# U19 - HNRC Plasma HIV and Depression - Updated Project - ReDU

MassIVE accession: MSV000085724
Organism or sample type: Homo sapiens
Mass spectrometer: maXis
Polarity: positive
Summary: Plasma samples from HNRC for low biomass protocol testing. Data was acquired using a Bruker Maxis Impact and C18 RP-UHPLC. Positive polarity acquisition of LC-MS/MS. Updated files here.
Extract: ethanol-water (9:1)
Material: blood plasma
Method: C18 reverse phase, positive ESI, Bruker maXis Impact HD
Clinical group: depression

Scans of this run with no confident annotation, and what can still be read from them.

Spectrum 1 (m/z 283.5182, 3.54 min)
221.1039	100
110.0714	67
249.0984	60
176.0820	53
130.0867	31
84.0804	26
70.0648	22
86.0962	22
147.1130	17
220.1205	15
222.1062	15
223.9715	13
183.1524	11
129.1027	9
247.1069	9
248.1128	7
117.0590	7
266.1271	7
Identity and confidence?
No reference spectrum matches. Formula: undetermined. Low-mass fragments fit 70.0648 C4H8N+.

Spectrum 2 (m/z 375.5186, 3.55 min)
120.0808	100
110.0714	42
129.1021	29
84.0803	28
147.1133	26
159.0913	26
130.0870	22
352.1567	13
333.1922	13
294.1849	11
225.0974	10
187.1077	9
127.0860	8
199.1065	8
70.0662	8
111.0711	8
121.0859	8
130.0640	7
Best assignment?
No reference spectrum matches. Formula: undetermined. Low-mass fragments fit 159.0913 C10H11N2+, 130.0870 C6H12NO2+, 120.0808 C8H10N+, 84.0803 C5H10N+, 70.0662 C4H8N+.

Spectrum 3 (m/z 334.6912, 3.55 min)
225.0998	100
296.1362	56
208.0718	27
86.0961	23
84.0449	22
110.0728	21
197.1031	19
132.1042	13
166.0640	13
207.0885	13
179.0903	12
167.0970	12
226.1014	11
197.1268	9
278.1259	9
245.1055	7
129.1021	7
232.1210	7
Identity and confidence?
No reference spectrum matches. Formula: undetermined. Low-mass fragments fit 86.0961 C5H12N+, 84.0449 C4H6NO+.

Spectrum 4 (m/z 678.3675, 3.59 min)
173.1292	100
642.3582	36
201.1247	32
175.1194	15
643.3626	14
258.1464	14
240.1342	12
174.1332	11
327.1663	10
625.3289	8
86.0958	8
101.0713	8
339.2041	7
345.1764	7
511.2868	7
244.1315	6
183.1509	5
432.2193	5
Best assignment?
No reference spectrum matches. Formula: undetermined. Low-mass fragments fit 101.0713 C4H9N2O+, 86.0958 C5H12N+.

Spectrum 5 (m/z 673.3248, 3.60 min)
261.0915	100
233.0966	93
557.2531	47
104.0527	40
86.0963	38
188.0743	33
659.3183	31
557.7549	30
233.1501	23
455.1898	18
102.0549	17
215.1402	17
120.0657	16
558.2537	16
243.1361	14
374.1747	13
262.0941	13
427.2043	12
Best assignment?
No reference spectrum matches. Formula: undetermined. Low-mass fragments fit 120.0657 C4H10NO3+, 102.0549 C4H8NO2+, 86.0963 C5H12N+.

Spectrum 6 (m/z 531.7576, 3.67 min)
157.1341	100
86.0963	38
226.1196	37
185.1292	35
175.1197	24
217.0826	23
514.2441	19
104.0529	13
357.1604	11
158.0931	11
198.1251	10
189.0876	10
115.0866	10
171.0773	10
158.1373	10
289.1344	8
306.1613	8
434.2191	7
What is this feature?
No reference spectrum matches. Formula: undetermined. Low-mass fragments fit 157.1341 C8H17N2O+, 115.0866 C5H11N2O+, 86.0963 C5H12N+.

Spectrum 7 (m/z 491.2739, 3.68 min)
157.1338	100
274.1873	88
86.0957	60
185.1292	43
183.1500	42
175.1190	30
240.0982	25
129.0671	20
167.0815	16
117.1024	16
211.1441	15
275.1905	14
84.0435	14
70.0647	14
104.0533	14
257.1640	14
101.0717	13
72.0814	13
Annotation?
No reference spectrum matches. Formula: undetermined. Low-mass fragments fit 117.1024 C5H13N2O+, 101.0717 C4H9N2O+, 86.0957 C5H12N+, 72.0814 C4H10N+, 70.0647 C4H8N+.

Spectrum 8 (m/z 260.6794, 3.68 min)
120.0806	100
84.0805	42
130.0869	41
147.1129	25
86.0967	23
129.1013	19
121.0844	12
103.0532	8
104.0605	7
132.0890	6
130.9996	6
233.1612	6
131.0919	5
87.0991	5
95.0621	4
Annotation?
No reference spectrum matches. Formula: undetermined.

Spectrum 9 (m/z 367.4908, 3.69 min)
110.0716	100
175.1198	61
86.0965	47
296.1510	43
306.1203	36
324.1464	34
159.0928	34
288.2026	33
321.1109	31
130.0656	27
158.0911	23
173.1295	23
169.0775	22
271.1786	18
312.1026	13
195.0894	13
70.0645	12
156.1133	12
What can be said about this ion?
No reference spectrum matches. Formula: undetermined. Low-mass fragments fit 130.0656 C9H8N+, 86.0965 C5H12N+, 70.0645 C4H8N+.

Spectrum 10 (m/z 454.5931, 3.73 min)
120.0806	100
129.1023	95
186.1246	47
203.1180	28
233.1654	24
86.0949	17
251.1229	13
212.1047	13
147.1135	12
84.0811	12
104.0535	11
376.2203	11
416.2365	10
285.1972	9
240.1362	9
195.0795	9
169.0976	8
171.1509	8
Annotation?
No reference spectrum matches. Formula: undetermined. Low-mass fragments fit 120.0806 C8H10N+, 84.0811 C5H10N+.

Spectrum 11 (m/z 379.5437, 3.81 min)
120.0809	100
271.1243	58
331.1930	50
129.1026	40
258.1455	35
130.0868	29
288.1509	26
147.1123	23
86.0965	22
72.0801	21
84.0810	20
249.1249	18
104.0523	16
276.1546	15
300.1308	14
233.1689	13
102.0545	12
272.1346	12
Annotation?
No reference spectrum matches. Formula: undetermined. Low-mass fragments fit 147.1123 C6H15N2O2+, 130.0868 C6H12NO2+, 120.0809 C8H10N+, 102.0545 C4H8NO2+, 86.0965 C5H12N+, 84.0810 C5H10N+, 72.0801 C4H10N+.

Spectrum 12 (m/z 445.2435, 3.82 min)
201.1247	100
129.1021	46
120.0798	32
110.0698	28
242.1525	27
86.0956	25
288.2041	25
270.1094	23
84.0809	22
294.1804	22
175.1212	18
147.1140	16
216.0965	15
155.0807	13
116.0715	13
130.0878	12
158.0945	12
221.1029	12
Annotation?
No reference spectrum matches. Formula: undetermined. Low-mass fragments fit 116.0715 C5H10NO2+, 84.0809 C5H10N+.

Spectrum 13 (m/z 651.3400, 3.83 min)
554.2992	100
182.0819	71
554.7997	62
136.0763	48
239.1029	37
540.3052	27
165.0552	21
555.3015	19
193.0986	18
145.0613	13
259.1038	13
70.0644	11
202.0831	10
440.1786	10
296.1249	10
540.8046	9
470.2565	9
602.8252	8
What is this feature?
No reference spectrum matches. Formula: undetermined. Low-mass fragments fit 136.0763 C8H10NO+, 70.0644 C4H8N+.

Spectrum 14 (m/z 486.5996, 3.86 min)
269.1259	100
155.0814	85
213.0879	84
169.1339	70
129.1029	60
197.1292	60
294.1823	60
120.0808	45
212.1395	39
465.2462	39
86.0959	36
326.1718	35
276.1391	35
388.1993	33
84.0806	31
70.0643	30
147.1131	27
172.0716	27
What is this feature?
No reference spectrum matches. Formula: undetermined. Low-mass fragments fit 172.0716 C6H10N3O3+, 147.1131 C6H15N2O2+, 129.1029 C6H13N2O+, 120.0808 C8H10N+, 86.0959 C5H12N+, 84.0806 C5H10N+, 70.0643 C4H8N+.

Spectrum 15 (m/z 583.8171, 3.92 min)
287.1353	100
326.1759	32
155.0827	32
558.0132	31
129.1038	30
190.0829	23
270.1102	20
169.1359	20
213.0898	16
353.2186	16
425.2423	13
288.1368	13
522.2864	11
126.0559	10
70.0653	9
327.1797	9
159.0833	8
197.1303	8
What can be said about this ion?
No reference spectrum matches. Formula: undetermined. Low-mass fragments fit 126.0559 C6H8NO2+, 70.0653 C4H8N+.
